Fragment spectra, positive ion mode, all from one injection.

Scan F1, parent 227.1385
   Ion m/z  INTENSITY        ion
    70.065          5   C4H8N+
    82.064          9   C5H8N+
    84.080        100  C5H10N+
    85.084          5
    87.051          3
    94.065          3
    95.062          4
   108.043          6  C6H6NO+
   110.073          4
   122.032          3
   122.061          5
   124.041          6
   124.075          6 C7H10NO+
   125.070          4 C6H9N2O+
   126.055          3
   131.049          5 C9H7O+ (C2H12N2O2 lost)
   136.077          8
   137.074          4
   142.086          7 C7H12NO2+ (C4H7NO lost)
   144.055          5
   148.076          4 C9H10NO+ (C2H9NO2 lost)
   150.055          4
   152.064          4
   153.066          4
   155.089          3
   164.068          3
   167.083          4
   173.071          3
   175.038         10
   181.096          5 C9H13N2O2+ (C2H6O lost)
   182.082          3
   207.114          3
   209.127          5 C11H17N2O2+ (H2O lost)
   213.052         10
   214.061          8
   227.138          3 C11H19N2O3+ precursor
What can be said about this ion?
Ion formula probably C11H19N2O3+. Elutes at 21 s.

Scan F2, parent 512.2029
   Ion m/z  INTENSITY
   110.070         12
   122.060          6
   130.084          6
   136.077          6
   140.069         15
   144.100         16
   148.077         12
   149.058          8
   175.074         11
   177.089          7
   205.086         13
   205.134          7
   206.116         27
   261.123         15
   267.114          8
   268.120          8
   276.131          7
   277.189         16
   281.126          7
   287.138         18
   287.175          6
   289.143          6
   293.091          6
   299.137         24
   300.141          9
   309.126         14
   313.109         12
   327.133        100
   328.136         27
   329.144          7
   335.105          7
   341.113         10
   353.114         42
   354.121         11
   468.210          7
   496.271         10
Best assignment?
By mass alone: 122.060 C7H8NO+. Elutes at 193 s.

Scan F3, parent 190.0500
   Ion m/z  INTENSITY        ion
    89.038          9    C7H5+
   116.049         56 C8H6N+ (C2H2O3 lost)
   117.051          5
   144.044        100 C9H6NO+ (CH2O2 lost)
   162.054         55 C9H8NO2+ (CO lost)
What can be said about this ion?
[M+H]+ of C10H7NO3, probably Kynurenic acid, O=C(O)c1cc(=O)c2ccccc2[nH]1. Elutes at 197 s.
Ranked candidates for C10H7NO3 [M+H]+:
Kynurenic acid, O=C(O)c1cc(=O)c2ccccc2[nH]1 (89%)
something else (11%)

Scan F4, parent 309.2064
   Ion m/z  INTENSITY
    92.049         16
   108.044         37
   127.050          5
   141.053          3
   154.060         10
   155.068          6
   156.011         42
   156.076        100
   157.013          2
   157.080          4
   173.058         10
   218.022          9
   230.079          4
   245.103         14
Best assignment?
By mass alone: 108.044 C6H6NO+, 92.049 C6H6N+. Elutes at 229 s.

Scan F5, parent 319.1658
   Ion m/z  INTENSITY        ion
    81.069          4
    93.067          3
   105.070          5    C8H9+
   106.065          5   C7H8N+
   108.081          5  C7H10N+
   119.086          3
   124.075         10 C7H10NO+
   131.087          3
   132.080          3
   133.101          5  C10H13+
   134.060         21  C8H8NO+
   135.066         11
   136.075          4
   148.075        100 C9H10NO+
   149.081         13
   159.117          4  C12H15+
   161.132          3
   166.086         59 C9H12NO2+
   167.090          7
   173.131          3
   176.070         16 C10H10NO2+
   177.076          4
   194.081         66 C10H12NO3+
   259.150          3
Annotation?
Ion C17H23N2O4+, likely [M+H]+ of C17H22N2O4; structure open. Elutes at 234 s.

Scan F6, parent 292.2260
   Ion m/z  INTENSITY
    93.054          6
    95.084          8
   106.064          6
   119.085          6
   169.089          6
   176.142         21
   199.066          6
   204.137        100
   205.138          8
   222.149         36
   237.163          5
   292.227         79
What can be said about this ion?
By mass alone: 119.085 C9H11+. Formula candidates: C18H30NO2+ 0.33. Elutes at 238 s.

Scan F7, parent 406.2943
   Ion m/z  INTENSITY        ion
    93.070          3
    95.084          3
   107.083          4
   119.086          4
   121.101          4   C9H13+
   131.087          4
   133.100          3
   135.115          6
   145.102          5  C11H13+
   147.117          5  C11H15+
   157.101          5  C12H13+
   159.117          6  C12H15+
   160.122          4
   161.131          3
   171.116          3
   173.129          3
   175.109          3
   177.127          7 C12H17O+
   183.117          5  C14H15+
   195.137          5 C12H19O2+
   197.131          4
   199.147          3
   253.193          4
   335.236          4 C24H31O+ (H9NO3 lost)
   341.248          5 C23H33O2+ (CH7NO2 lost)
   353.248         13 C24H33O2+ (2 H2O + NH3 lost)
   354.252          5
   360.294          5
   369.066         11
   370.275         14
   371.267          7
   387.073          3
   388.285        100 C24H38NO3+ (H2O lost)
   389.287         26
   390.291          4
   406.294         99 C24H40NO4+ precursor
What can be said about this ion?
Ion C24H40NO4+, likely [M+H]+ of C24H39NO4; structure open. Class: Steroids and steroid derivatives. Elutes at 247 s.
Ranked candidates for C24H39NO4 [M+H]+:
CC(CCC(=O)O)C1CCC2C3C(=NO)CC4CC(O)CCC4(C)C3CCC12C (13%)
CC(CCC(=O)O)C1CCC2C3NC(=O)CC4CC(O)CCC4(C)C3CCC12C (10%)
CC(CCC(=O)O)C1CCC2C3CCC4CC(O)CCC4(C)C3CC(=O)NC12C (6%)
CC(CCC(=O)O)C1CCC2C3C(N)C(=O)C4CC(O)CCC4(C)C3CCC12C (in silico) (6%)
CC(CCC(=O)O)C1CCC2C1(C)CCC1C3(C)CCC(O)CC3CC(=O)C12N (4%)
something else (61%)

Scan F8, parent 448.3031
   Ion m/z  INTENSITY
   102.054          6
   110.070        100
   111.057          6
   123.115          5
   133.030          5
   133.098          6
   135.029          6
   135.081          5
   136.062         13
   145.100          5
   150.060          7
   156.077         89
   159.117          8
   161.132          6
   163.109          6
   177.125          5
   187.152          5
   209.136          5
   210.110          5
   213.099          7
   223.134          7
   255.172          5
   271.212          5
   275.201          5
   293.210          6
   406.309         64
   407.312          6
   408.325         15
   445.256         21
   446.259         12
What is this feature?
By mass alone: 161.132 C12H17+, 159.117 C12H15+, 135.081 C9H11O+, 110.070 C5H8N3+, 102.054 C4H8NO2+. Commonly read as 110.070 (histidine immonium), though other structures fit. Elutes at 257 s.

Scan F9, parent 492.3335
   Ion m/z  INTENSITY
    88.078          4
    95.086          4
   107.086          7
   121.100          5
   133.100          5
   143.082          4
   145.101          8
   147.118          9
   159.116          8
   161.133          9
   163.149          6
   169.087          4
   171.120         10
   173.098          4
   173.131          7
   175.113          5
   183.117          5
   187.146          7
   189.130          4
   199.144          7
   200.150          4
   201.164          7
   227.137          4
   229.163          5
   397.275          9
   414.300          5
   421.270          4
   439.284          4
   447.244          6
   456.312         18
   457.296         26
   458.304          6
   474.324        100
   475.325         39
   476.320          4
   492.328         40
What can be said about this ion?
Neutral losses: H2O + NH3 to 457.296, 2 H2O to 456.312. By mass alone: 173.131 C13H17+, 159.116 C12H15+, 145.101 C11H13+, 133.100 C10H13+, 107.086 C8H11+. Elutes at 280 s.

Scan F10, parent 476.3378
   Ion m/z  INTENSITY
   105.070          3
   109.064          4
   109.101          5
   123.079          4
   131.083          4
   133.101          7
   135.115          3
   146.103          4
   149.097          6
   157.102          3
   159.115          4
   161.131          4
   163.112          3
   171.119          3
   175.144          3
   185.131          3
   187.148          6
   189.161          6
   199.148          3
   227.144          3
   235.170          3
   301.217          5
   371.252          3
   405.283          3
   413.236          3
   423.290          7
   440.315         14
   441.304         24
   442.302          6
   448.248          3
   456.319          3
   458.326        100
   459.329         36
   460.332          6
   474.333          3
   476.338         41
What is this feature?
Neutral losses: H2O to 458.326, 2 H2O to 440.315. By mass alone: 133.101 C10H13+. Elutes at 330 s.

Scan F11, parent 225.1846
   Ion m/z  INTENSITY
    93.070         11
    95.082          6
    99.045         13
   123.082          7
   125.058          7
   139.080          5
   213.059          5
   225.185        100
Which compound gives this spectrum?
Ion formula C14H25O2+; adduct and structure open. This scan alone may not settle the call. Elutes at 340 s.

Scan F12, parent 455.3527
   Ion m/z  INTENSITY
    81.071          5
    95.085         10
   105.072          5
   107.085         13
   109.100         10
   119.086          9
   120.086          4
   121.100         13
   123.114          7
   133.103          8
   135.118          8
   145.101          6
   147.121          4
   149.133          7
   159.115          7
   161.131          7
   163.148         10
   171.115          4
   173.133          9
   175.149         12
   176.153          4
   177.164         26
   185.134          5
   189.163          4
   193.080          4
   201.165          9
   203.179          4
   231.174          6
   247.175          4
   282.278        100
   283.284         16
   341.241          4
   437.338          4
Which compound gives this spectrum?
Ion formula C30H47O3+; adduct and structure open. Some main peaks are unassigned, so the spectrum may be mixed. Elutes at 375 s.

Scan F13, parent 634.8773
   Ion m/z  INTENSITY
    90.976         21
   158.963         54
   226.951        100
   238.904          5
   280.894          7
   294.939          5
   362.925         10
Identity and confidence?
Reads as inorganic or metal-containing ion. Elutes at 732 s.

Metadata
Source: Mus musculus
Acquired on: maXis
Extract: 50% methanol
Health: healthy
Material: feces
Treatment: Salmonella infection
Method: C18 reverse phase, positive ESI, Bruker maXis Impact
Sex: male
Time: day 10
Title: SEED - Mouse Fecal Samples
